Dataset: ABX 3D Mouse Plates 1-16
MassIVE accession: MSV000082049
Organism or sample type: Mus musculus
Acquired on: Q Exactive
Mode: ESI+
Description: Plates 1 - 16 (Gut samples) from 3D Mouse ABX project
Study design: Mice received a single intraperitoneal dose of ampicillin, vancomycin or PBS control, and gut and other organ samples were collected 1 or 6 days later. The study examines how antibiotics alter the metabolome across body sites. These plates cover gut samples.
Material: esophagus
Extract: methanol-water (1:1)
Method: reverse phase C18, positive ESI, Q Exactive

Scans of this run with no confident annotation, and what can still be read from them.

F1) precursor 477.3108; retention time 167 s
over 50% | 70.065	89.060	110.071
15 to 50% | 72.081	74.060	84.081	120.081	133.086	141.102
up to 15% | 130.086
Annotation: Small ions: 110.071 C5H8N3+, 89.060 C4H9O2+, 70.065 C4H8N+. Possible markers: 110.071 (histidine immonium), 89.060 (polyethylene glycol unit), 70.065 (proline immonium).

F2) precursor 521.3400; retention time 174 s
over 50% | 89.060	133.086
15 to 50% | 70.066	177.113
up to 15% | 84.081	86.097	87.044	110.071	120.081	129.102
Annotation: Small ions: 133.086 C6H13O3+, 89.060 C4H9O2+, 70.066 C4H8N+. Possible markers: 133.086 (polyethylene glycol unit), 89.060 (polyethylene glycol unit), 70.066 (proline immonium).

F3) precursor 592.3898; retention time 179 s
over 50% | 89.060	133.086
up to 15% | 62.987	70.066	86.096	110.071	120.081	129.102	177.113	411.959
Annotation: Ion C26H58NO13+, likely [M+NH4]+ of C26H54O13; structure open. Likely class: Organooxygen compounds.
Possible structures for C26H54O13 [M+NH4]+ (probability): CCOCCOCCOCCOCCOCCOCCOCCOCCOCCOCCOCCOCCO, p=16%; OCCOCCOCCOCCOCCOCCCCOCCOCCOCCOCCOCCOCCO, p=9%; none of these, p=75%

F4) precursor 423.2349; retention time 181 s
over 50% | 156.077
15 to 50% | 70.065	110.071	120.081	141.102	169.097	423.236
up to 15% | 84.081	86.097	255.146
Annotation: Ion C19H31N6O5+, likely [M+H]+ of C19H30N6O5; structure open. Likely class: Polypeptides.
Possible structures for C19H30N6O5 [M+H]+ (probability): CC(NC(=O)C1CCCN1)C(=O)NC(C(=O)NC(Cc1cnc[nH]1)C(=O)O)C(C)C (in silico), p=13%; CC(N)C(=O)N1CCCC1C(=O)NC(C(=O)NC(Cc1cnc[nH]1)C(=O)O)C(C)C (in silico), p=8%; none of these, p=79%

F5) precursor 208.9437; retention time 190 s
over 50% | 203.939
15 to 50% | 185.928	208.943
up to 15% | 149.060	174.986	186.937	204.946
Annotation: Likely inorganic or metal-containing ion.

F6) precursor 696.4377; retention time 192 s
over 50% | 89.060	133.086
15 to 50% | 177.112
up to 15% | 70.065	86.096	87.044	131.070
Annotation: [M+NH4]+ of C30H62O16, probably HO-PEG15-OH, OCCOCCOCCOCCOCCOCCOCCOCCOCCOCCOCCOCCOCCOCCOCCO. Likely class: Organooxygen compounds.
Possible structures for C30H62O16 [M+NH4]+ (probability): HO-PEG15-OH, OCCOCCOCCOCCOCCOCCOCCOCCOCCOCCOCCOCCOCCOCCOCCO, p=89%; none of these, p=11%

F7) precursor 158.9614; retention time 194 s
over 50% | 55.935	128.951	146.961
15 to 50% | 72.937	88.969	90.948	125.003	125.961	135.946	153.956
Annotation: Likely inorganic or metal-containing ion.

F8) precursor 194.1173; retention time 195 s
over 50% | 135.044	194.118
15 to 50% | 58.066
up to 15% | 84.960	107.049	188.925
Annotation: Tentatively (4-carboxyphenyl)methyl-trimethylazanium, C[N+](C)(C)Cc1ccc(C(=O)O)cc1 (C11H16NO2, [M]+).
Possible structures for C11H16NO2 [M]+ (probability): (4-carboxyphenyl)methyl-trimethylazanium, C[N+](C)(C)Cc1ccc(C(=O)O)cc1, p=58%; (3-carboxyphenyl)methyl-trimethylazanium, C[N+](C)(C)Cc1cccc(C(=O)O)c1, p=6%; none of these, p=36%

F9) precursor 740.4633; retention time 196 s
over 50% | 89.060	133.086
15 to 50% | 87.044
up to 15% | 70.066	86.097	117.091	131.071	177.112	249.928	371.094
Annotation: [M+NH4]+ of C32H66O17, probably HO-PEG16-OH, OCCOCCOCCOCCOCCOCCOCCOCCOCCOCCOCCOCCOCCOCCOCCOCCO. Likely class: Organooxygen compounds.
Possible structures for C32H66O17 [M+NH4]+ (probability): HO-PEG16-OH, OCCOCCOCCOCCOCCOCCOCCOCCOCCOCCOCCOCCOCCOCCOCCOCCO, p=83%; none of these, p=17%

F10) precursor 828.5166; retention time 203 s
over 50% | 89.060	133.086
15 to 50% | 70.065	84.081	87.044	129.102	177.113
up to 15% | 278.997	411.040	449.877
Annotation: Tentative composition C36H78NO19+. Likely class: Organooxygen compounds.

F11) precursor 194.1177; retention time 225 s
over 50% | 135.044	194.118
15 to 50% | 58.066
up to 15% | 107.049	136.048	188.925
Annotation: Tentatively (4-carboxyphenyl)methyl-trimethylazanium, C[N+](C)(C)Cc1ccc(C(=O)O)cc1 (C11H16NO2, [M]+).
Possible structures for C11H16NO2 [M]+ (probability): (4-carboxyphenyl)methyl-trimethylazanium, C[N+](C)(C)Cc1ccc(C(=O)O)cc1, p=58%; (3-carboxyphenyl)methyl-trimethylazanium, C[N+](C)(C)Cc1cccc(C(=O)O)c1, p=6%; none of these, p=36%

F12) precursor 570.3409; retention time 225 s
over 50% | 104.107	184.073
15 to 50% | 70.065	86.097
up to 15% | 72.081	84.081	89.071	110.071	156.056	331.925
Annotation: A weak lead: LPC 18:1;O3, C26H52NO10P, [M+H]+.

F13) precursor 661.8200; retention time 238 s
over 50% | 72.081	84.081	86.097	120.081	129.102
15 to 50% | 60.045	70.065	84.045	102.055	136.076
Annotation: Small ions: 129.102 C6H13N2O+, 86.097 C5H12N+, 84.081 C5H10N+. Possible markers: 86.097 (leucine or isoleucine immonium), 84.081 (lysine or pipecolate immonium).

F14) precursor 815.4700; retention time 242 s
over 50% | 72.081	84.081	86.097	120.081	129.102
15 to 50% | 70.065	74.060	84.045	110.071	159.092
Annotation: Small ions: 129.102 C6H13N2O+, 84.081 C5H10N+, 72.081 C4H10N+. Possible markers: 84.081 (lysine or pipecolate immonium).

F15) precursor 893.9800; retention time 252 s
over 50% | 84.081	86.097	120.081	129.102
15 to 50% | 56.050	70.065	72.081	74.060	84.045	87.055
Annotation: Small ions: 129.102 C6H13N2O+, 86.097 C5H12N+, 84.081 C5H10N+. Possible markers: 86.097 (leucine or isoleucine immonium), 84.081 (lysine or pipecolate immonium).
